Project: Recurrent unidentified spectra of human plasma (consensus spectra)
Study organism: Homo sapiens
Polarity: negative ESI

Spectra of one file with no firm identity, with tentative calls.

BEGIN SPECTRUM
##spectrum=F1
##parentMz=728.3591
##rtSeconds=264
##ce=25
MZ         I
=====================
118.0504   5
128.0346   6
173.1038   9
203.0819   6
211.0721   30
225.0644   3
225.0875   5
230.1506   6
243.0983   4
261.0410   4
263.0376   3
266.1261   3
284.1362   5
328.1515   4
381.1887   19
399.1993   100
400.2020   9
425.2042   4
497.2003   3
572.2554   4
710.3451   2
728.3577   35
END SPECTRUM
Fragments with one fitting formula: 173.1038 C6H13N4O2-, 128.0346 C5H6NO3-, 118.0504 C4H8NO3-. No confident formula. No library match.

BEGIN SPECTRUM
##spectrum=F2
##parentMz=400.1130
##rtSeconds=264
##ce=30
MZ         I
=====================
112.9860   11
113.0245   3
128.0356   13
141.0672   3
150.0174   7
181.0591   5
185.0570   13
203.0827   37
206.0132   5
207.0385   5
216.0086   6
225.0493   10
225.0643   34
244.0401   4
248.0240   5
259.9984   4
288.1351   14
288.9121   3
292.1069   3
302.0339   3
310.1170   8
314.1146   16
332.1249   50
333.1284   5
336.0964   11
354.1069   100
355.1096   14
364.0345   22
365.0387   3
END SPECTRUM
Losses from the precursor: CH2O2 to 354.1069, CH2O2 + H2O to 336.0964. Fragments with one fitting formula: 128.0356 C5H6NO3-. No confident formula. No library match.

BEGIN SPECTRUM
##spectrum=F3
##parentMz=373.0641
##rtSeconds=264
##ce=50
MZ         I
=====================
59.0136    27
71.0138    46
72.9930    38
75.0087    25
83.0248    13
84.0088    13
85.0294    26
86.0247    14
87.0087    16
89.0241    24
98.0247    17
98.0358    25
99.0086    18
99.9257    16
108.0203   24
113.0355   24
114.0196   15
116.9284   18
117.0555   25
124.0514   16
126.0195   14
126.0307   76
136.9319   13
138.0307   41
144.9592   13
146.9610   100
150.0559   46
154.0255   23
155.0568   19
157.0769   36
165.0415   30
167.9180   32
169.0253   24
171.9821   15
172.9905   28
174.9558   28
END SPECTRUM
Fragments with one fitting formula: 165.0415 C6H5N4O2-, 157.0769 C10H9N2-, 138.0307 C5H4N3O2-, 85.0294 C4H5O2-, 75.0087 C2H3O3-, 72.9930 C2HO3-, 71.0138 C3H3O2-, 59.0136 C2H3O2-. No confident formula. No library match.

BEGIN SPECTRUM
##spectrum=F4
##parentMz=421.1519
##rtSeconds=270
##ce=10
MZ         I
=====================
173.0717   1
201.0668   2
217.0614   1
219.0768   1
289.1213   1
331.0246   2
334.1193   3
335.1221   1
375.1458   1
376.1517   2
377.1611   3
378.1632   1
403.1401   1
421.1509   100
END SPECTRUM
Losses from the precursor: H2O to 403.1401, CO2 to 377.1611, CH2O2 to 375.1458. Assigned ions: 403.1401 C22H19N4O4-, 377.1611 C21H21N4O3-, 334.1193 C19H16N3O3-, 201.0668 C11H9N2O2-. Best ion formula, uncertain: C22H21N4O5-.

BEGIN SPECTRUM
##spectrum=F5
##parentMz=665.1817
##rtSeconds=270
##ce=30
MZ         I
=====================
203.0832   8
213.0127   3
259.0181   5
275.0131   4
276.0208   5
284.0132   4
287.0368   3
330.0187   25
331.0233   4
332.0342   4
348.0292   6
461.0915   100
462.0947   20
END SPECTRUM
Ranked ion formulas (unconfirmed): C22H38N2O19P-, score 0.20. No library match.

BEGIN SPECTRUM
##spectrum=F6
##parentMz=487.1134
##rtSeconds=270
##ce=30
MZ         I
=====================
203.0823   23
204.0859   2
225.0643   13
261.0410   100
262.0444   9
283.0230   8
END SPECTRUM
Ranked ion formulas (unconfirmed): C18H23N4O10S-, score 0.15. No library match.

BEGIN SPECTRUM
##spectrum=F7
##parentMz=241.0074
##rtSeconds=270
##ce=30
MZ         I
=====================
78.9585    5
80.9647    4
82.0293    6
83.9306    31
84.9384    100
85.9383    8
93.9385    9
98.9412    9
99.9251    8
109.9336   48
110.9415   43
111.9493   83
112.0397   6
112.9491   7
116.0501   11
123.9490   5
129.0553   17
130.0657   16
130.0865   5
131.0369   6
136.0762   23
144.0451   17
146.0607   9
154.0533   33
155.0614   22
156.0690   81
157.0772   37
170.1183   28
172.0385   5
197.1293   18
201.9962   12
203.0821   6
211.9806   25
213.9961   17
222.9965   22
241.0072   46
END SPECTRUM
Losses from the precursor: H2O to 222.9965, HCN to 213.9961. No confident formula. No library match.

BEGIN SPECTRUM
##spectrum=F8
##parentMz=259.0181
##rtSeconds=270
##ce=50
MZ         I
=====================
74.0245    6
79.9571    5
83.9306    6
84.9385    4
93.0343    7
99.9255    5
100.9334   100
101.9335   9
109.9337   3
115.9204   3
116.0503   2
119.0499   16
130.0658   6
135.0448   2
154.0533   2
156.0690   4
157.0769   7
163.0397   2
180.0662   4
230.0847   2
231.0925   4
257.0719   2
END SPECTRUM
Fragments with one fitting formula: 93.0343 C6H5O-, 74.0245 C2H4NO2-. No confident formula. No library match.

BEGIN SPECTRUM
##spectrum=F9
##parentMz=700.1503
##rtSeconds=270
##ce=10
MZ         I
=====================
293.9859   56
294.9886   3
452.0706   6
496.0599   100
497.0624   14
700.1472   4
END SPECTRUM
Ranked ion formulas (unconfirmed): C25H35NO20P-, score 0.22. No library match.

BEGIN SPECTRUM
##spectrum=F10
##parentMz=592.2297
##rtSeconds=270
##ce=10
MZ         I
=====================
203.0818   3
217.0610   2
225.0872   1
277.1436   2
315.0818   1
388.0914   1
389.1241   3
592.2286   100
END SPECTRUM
Ranked ion formulas (unconfirmed): C31H34N3O9-, score 0.30. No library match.

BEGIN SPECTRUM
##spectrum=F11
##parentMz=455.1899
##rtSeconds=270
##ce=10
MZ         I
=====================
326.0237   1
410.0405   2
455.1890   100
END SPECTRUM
Ion formula C18H27N6O8-; adduct and structure open. This scan alone may not settle the call.

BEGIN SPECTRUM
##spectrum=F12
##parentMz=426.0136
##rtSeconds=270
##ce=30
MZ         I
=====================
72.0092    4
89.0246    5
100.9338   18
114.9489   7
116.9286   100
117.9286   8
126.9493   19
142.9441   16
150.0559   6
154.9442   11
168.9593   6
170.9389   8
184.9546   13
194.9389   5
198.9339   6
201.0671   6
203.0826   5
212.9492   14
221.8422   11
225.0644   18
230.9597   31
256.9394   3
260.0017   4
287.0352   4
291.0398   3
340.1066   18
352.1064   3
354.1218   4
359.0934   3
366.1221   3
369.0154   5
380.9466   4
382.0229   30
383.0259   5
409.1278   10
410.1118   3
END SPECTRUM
Likely inorganic or metal-containing ion.

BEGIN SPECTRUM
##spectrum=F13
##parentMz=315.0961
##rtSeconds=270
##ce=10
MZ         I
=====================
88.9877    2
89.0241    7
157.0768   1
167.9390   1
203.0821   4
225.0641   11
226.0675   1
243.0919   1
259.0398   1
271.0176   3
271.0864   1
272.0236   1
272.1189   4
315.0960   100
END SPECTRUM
Fragments with one fitting formula: 157.0768 C10H9N2-, 89.0241 C3H5O3-. Ranked ion formulas (unconfirmed): C14H14F3N2O3-, score 0.10. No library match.

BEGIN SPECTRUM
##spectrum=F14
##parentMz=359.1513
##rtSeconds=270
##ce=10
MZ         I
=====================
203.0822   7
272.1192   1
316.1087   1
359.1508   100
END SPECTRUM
Peaks explained: 316.1087 C19H14N3O2-, 272.1192 C18H14N3-, 203.0822 C11H11N2O2-. Likely formula C21H20N4O2 ([M-H]-, ion C21H19N4O2-).

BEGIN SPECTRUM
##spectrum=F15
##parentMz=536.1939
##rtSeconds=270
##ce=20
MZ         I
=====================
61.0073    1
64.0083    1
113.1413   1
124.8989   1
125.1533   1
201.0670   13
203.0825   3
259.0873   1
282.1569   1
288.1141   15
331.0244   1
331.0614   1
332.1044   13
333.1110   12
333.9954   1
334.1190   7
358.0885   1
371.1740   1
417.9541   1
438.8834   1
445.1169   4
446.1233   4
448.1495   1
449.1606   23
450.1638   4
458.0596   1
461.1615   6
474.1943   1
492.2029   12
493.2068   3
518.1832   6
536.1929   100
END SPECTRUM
Losses from the precursor: H2O to 518.1832, CO2 to 492.2029, C2H5NO2 to 461.1615. Fragment formulas: 449.1606 C27H21N4O3-, 332.1044 C19H14N3O3-, 288.1141 C18H14N3O-. Best ion formula, uncertain: C30H26N5O5-.
Chance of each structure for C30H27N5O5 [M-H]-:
  C#Cc1cccc(C(=O)Nc2cc(-c3ccc(NC(=O)c4ccccc4COCCNC(=O)O)cc3)nn2C)c1, p=0.08
  CNC(=O)c1ccc2ncc(C(=O)NC(Cc3c[nH]c4ccccc34)C(=O)O)c(Nc3ccc(OC)cc3)c2c1 (in silico), p=0.03
  not listed, p=0.89
